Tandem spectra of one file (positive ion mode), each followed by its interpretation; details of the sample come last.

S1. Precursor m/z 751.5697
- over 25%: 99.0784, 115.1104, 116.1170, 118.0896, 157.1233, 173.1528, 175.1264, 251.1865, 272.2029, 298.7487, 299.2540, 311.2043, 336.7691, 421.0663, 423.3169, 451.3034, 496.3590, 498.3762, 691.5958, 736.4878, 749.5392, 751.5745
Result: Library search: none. No formula scored well. Small ions: 157.1233 C9H17O2+, 116.1170 C5H14N3+. Eluted at 8.1 min.

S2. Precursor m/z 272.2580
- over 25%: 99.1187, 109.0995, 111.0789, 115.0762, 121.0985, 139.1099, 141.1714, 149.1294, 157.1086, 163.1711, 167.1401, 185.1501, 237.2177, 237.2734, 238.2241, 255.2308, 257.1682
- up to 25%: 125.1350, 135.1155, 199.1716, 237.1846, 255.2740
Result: Best ion formula, uncertain: C16H34NO2+. Much of the strong signal is not assigned to this ion. Eluted at 7.4 min.

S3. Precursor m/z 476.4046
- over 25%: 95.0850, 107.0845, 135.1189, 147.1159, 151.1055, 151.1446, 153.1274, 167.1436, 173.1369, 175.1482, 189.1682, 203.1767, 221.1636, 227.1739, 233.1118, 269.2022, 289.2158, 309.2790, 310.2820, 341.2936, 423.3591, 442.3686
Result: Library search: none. No formula scored well. Eluted at 8.0 min.

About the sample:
Species: Homo sapiens
Mass spectrometer: maXis
Study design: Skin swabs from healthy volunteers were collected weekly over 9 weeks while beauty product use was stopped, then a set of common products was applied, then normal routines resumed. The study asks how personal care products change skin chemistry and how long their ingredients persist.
Method: C18 positive ESI, maXis Q-TOF
Treatment: personal products resumed
Time: week 9
Clinical group: healthy
Material: skin swab, Arm
Data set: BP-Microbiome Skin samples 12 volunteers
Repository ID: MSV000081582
